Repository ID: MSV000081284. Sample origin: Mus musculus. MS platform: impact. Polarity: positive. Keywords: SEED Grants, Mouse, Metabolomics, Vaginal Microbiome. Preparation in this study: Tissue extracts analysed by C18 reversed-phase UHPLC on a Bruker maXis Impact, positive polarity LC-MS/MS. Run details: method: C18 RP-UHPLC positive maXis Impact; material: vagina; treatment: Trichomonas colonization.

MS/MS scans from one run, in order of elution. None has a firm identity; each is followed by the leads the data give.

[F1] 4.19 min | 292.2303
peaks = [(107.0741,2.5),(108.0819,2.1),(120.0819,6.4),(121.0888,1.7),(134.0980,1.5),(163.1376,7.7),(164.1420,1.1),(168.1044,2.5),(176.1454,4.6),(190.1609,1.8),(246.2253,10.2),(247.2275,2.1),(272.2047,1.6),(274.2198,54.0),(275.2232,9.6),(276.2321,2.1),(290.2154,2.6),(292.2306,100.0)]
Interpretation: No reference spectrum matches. Tentative formulas, best first: C15H34NO2S+ 0.30. Precursor loses H2O to 274.2198, CH2O2 to 246.2253.

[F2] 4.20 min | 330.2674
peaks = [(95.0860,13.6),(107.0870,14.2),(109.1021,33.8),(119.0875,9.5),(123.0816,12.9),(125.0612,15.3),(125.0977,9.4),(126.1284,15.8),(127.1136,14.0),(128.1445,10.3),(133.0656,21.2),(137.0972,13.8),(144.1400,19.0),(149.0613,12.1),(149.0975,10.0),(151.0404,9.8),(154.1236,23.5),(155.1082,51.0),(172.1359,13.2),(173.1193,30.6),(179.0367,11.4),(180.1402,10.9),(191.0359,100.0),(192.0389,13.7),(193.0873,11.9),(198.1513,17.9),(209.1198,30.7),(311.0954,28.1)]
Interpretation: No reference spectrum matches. No confident formula. Low-mass fragments fit 126.1284 C8H16N+, 109.1021 C8H13+, 95.0860 C7H11+.

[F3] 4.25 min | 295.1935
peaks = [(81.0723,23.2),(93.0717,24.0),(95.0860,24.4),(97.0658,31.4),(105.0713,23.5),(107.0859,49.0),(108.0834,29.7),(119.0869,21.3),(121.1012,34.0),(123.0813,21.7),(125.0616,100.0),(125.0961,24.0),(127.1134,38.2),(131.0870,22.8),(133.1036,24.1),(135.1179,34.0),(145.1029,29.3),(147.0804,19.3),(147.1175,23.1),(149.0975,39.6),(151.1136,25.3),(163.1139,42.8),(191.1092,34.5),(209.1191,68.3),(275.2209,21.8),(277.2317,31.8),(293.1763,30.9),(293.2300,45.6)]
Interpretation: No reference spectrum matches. No confident formula. Low-mass fragments fit 147.1175 C11H15+, 121.1012 C9H13+, 107.0859 C8H11+, 95.0860 C7H11+.

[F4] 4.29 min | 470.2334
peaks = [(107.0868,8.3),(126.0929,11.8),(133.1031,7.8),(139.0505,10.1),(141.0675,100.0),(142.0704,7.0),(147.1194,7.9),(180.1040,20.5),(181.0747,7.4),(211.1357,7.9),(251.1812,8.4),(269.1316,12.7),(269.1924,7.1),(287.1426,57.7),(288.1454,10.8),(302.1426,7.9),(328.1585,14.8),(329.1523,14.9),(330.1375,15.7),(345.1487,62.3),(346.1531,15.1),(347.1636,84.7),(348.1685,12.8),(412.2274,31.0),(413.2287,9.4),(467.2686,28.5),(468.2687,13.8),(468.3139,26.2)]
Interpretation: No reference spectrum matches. No confident formula. Low-mass fragments fit 139.0505 C6H7N2O2+.

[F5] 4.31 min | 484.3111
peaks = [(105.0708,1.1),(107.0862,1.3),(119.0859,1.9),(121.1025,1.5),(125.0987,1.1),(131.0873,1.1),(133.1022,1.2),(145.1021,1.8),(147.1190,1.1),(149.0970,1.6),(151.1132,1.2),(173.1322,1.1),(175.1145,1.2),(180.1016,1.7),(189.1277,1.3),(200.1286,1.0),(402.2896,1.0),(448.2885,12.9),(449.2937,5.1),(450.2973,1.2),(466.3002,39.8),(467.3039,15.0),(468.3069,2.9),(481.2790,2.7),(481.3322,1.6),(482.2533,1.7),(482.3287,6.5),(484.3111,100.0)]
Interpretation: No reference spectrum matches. No confident formula. Precursor loses H2O to 466.3002, 2 H2O to 448.2885.

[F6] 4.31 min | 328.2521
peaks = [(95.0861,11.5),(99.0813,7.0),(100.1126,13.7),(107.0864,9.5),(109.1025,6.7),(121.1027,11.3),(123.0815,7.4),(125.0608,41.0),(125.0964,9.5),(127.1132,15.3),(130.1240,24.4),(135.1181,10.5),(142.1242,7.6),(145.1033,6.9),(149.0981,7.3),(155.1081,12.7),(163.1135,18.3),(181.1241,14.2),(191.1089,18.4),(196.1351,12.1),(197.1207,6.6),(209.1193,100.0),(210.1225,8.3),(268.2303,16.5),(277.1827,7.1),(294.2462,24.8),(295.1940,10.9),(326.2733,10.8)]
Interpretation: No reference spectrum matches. No confident formula. Precursor loses C2H4O2 to 268.2303. Low-mass fragments fit 125.0964 C8H13O+, 107.0864 C8H11+, 100.1126 C6H14N+, 99.0813 C6H11O+, 95.0861 C7H11+.

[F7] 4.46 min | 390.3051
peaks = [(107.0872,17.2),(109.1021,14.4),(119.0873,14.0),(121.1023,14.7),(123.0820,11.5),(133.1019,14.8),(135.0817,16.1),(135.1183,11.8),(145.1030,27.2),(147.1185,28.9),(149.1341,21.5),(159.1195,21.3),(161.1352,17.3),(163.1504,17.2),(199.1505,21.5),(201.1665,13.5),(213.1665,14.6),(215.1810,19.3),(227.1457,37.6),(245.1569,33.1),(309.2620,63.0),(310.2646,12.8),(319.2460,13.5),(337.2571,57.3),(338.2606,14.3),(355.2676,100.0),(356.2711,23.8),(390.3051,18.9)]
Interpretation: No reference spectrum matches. Tentative formulas, best first: C21H44NO3S+ 0.43. Precursor loses H2O + NH3 to 355.2676. Low-mass fragments fit 133.1019 C10H13+, 109.1021 C8H13+.

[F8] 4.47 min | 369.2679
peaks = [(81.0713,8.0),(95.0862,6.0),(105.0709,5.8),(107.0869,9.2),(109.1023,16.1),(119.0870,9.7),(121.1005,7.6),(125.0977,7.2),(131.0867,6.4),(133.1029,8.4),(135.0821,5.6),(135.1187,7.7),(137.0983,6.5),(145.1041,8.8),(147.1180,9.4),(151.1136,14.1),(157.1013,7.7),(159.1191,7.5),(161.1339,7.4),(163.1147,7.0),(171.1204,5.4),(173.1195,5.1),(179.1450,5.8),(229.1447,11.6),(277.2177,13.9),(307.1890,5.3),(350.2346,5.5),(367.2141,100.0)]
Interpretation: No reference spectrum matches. No confident formula. Low-mass fragments fit 157.1013 C12H13+, 95.0862 C7H11+.

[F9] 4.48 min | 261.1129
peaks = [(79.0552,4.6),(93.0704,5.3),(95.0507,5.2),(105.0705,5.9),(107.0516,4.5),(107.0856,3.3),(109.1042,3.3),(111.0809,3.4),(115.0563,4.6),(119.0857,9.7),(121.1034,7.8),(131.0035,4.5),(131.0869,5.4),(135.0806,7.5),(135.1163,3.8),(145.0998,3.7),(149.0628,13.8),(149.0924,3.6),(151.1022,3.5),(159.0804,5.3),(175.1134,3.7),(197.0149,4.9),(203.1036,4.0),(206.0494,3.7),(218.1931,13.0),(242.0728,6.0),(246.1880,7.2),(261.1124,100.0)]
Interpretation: Ion formula probably C15H17O4+.

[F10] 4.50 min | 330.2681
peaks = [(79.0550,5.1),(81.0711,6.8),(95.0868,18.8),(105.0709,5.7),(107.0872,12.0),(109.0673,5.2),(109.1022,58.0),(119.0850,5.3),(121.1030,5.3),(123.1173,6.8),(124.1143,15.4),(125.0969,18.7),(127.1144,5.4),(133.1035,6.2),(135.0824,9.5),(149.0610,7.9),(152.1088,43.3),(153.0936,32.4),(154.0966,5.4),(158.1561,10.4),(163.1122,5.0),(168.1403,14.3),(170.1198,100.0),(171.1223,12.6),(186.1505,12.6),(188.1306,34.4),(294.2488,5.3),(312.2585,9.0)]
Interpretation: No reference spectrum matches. No confident formula. Low-mass fragments fit 125.0969 C8H13O+, 123.1173 C9H15+, 119.0850 C9H11+, 79.0550 C6H7+.

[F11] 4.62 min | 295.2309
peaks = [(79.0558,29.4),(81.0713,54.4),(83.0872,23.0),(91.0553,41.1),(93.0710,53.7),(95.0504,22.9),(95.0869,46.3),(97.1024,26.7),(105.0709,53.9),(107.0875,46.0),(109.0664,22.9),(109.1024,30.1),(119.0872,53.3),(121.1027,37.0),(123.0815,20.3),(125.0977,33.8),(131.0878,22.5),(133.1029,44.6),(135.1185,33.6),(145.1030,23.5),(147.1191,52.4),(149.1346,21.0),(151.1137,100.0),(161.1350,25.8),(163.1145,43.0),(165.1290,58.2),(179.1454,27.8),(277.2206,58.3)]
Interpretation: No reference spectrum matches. No confident formula. Precursor loses H2O to 277.2206.

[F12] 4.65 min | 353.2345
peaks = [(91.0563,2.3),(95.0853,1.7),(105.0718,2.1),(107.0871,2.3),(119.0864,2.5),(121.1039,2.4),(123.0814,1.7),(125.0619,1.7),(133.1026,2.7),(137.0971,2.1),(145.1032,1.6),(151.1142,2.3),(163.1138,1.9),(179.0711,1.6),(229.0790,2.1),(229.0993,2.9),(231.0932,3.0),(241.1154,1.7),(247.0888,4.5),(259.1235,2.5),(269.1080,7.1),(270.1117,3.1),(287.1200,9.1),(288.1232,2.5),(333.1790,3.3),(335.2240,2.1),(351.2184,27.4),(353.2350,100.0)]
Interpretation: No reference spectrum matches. No confident formula. Low-mass fragments fit 137.0971 C9H13O+, 119.0864 C9H11+, 95.0853 C7H11+.

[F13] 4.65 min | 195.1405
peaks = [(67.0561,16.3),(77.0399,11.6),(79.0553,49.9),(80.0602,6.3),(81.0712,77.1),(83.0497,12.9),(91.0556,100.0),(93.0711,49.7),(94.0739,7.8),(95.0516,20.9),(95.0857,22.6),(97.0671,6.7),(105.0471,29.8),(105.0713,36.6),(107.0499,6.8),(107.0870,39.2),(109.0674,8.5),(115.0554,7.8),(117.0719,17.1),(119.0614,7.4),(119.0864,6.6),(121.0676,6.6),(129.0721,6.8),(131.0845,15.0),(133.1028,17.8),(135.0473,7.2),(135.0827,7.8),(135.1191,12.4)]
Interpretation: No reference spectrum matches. No confident formula. Precursor loses C2H4O2 to 135.1191. Low-mass fragments fit 119.0864 C9H11+, 107.0499 C7H7O+, 83.0497 C5H7O+.

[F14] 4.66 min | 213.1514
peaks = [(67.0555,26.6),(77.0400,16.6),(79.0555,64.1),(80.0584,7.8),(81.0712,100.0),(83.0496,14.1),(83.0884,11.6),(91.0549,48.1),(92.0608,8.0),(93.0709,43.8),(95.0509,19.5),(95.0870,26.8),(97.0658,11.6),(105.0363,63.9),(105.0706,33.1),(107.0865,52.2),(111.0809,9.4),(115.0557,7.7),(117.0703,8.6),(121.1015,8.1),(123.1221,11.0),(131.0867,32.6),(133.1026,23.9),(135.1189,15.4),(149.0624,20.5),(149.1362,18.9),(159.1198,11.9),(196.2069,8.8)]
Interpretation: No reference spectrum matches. No confident formula. Precursor loses 3 H2O to 159.1198, CH2O2 + H2O to 149.1362. Low-mass fragments fit 107.0865 C8H11+.

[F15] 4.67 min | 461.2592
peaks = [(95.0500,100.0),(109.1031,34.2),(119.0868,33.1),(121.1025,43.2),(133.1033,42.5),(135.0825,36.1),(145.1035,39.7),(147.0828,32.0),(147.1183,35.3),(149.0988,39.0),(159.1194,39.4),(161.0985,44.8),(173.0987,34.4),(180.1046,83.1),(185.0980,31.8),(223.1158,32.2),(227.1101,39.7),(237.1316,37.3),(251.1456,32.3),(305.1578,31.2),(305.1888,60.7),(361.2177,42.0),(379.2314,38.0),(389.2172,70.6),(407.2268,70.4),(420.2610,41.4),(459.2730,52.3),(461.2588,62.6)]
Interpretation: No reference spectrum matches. No confident formula. Precursor loses 3 H2O to 407.2268. Low-mass fragments fit 95.0500 C6H7O+.

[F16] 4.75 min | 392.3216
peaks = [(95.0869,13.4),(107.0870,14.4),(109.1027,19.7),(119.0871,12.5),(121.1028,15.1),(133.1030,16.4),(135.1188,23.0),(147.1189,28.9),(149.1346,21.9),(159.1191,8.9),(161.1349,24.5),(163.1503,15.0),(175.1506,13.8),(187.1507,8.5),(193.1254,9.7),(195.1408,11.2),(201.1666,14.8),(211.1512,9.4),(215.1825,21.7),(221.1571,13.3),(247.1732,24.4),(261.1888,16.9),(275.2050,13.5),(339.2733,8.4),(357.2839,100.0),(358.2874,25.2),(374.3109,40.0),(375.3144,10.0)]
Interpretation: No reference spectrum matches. No confident formula. Precursor loses H2O to 374.3109, H2O + NH3 to 357.2839.

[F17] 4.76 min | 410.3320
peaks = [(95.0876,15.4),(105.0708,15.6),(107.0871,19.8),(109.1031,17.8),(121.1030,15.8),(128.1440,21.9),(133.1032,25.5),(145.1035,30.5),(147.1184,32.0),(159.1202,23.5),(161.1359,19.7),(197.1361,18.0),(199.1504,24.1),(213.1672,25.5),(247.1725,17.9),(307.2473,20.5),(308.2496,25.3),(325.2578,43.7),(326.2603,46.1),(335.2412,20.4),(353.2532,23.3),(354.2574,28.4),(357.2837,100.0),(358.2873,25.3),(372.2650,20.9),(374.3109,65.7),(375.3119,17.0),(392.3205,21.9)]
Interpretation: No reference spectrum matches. No confident formula. Precursor loses H2O to 392.3205, 2 H2O to 374.3109. Low-mass fragments fit 128.1440 C8H18N+.

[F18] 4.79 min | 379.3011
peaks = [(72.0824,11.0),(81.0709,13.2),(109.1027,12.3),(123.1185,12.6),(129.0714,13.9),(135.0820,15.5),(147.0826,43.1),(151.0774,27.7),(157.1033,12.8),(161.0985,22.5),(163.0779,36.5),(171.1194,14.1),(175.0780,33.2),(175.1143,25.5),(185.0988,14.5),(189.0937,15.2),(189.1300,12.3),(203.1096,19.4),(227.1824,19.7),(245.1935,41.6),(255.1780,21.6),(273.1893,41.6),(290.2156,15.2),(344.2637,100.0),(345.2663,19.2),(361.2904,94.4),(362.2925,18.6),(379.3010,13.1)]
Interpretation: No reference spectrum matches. No confident formula. Precursor loses H2O to 361.2904, H2O + NH3 to 344.2637.

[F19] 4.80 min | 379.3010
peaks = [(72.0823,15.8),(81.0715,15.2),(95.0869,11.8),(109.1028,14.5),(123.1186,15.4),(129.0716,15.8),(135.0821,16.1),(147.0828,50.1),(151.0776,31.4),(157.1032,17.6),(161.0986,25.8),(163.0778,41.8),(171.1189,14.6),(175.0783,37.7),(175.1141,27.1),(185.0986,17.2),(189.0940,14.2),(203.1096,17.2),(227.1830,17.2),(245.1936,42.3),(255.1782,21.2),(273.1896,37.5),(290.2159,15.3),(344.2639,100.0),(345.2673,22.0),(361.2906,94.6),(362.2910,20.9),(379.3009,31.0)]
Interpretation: Ion formula probably C27H39O+. The call may need more than this one scan. Much of the strong signal is not assigned to this ion.
